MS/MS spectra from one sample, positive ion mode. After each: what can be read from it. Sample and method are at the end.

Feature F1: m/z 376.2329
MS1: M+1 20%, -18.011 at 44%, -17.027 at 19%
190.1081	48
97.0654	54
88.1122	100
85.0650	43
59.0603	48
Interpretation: Tentative composition C18H34NO7+. This scan alone may not settle the call. Confidence 0.88. It comes off at 631 s. Collision energy 30.
Peak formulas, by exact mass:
  190.1081 C8H16NO4+
  97.0654 C6H9O+
  88.1122 C5H14N+
  85.0650 C5H9O+

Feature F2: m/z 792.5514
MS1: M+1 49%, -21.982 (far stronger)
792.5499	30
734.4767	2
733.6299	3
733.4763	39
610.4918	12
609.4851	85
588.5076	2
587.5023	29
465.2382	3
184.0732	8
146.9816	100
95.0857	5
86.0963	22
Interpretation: Tentative composition C43H80NNaO8P+. Confidence 0.57. It comes off at 631 s. Collision energy 30.
Peak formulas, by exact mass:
  792.5499 C43H80NNaO8P+ (precursor)
  733.4763 C40H71NaO8P+ loss of C3H9N
  610.4918 C34H70NNaO4P+
  587.5023 C38H67O4+
  146.9816 C2H5NaO4P+
  95.0857 C7H11+
  86.0963 C5H12N+

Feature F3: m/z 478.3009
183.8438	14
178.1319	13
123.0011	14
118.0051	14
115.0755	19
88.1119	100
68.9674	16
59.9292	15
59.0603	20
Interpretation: By mass alone: 115.0755 C6H11O2+, 88.1119 C5H14N+, 59.0603 C2H7N2+. The spectrum may be mixed. It comes off at 631 s. Collision energy 30.

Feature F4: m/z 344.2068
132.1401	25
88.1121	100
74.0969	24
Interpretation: Tentative composition C17H30NO6+. This ion alone may not settle the call. Confidence 0.60. The spectrum may be mixed. It comes off at 631 s. Collision energy 30.
Peak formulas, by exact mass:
  88.1121 C5H14N+
  74.0969 C4H12N+

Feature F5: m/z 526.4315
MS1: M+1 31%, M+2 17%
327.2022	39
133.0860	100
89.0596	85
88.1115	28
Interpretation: Tentative composition C27H60NO8+. Confidence 0.62. It comes off at 632 s. Collision energy 30.

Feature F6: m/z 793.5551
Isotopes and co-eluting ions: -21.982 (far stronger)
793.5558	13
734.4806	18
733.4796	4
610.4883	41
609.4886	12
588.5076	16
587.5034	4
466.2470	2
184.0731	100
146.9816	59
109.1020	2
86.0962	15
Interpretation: Losses from the precursor: C3H9N to 734.4806. By mass alone: 86.0962 C5H12N+. It comes off at 632 s. Collision energy 30.

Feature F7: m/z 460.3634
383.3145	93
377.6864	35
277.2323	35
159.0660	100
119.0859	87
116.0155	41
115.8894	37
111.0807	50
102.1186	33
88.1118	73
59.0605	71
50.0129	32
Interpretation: Composition C25H50NO6+; not identified further. This scan alone may not settle the call. The spectrum may be mixed. It comes off at 632 s. Collision energy 30.

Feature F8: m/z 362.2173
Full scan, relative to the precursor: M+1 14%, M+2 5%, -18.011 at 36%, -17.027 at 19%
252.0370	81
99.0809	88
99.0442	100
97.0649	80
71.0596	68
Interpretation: Tentative composition C17H32NO7+. This scan alone may not settle the call. Confidence 0.70. It comes off at 633 s. Collision energy 30.
Structure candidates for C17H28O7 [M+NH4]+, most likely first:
  28% [6-oxo-6-(2-prop-2-enoyloxyethoxy)hexyl] 6-hydroxyhexanoate, C=CC(=O)OCCOC(=O)CCCCCOC(=O)CCCCCO
  72% something else
Peak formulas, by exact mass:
  99.0809 C6H11O+
  99.0442 C5H7O2+
  97.0649 C6H9O+

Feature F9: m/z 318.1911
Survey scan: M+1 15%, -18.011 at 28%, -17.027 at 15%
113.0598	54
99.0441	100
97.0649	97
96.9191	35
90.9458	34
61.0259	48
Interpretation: Ion C15H28NO6+, likely [M+NH4]+ of C15H24O6; structure open. Confidence 0.74. It comes off at 633 s. Collision energy 30.
Peak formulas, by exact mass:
  113.0598 C6H9O2+
  99.0441 C5H7O2+
  97.0649 C6H9O+

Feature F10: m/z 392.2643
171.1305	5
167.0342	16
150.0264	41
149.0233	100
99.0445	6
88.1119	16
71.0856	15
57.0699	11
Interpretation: By mass alone: 88.1119 C5H14N+, 71.0856 C5H11+, 57.0699 C4H9+. The spectrum may be mixed. It comes off at 633 s. Collision energy 30.

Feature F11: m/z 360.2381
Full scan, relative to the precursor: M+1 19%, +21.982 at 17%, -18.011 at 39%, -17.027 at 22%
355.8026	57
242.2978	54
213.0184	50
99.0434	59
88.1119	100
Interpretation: Composition C18H34NO6+; not identified further. Some main peaks are unassigned, so the spectrum may be mixed. It comes off at 633 s. Collision energy 30.

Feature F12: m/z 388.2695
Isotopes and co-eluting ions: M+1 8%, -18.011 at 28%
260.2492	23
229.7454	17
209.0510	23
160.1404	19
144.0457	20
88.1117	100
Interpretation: Candidate ion formulas, none certain: C20H38NO6+ 0.42. By mass alone: 88.1117 C5H14N+. It comes off at 633 s. Collision energy 30.

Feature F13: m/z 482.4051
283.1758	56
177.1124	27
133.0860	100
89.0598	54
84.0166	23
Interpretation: [M+NH4]+ of C25H52O7; a weak lead is CCCCCCCCCCCCCOCCOCCOCCOCCOCCOCCO or something close to it. Class: Organooxygen compounds. Confidence 0.52. The spectrum may be mixed. It comes off at 633 s. Collision energy 30.
Structure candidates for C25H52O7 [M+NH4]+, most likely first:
  45% CCCCCCCCCCCCCOCCOCCOCCOCCOCCOCCO
  55% something else

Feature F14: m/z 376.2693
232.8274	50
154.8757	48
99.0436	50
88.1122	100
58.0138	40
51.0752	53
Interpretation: Tentative composition C19H38NO6+. Some main peaks are unassigned, so the spectrum may be mixed. The spectrum may be mixed. It comes off at 633 s. Collision energy 30.

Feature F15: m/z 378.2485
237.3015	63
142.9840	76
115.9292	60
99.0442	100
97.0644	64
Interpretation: Tentative composition C18H36NO7+. The spectrum may be mixed. It comes off at 633 s. Collision energy 30.

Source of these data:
Organism or sample type: Caenorhabditis elegans
Mass spectrometer: Thermo Orbitrap ID-X Tribrid
Study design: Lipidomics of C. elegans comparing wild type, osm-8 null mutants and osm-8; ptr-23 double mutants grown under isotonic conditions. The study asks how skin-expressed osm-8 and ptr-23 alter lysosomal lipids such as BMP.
Sample metadata: material: whole worms (day 1 adults); time: day 1 adult; genotype: osm-8(dr170) mutant; method: positive mode lipidomics, C18; medium: NGM plates with OP50, 51 mM NaCl
Project: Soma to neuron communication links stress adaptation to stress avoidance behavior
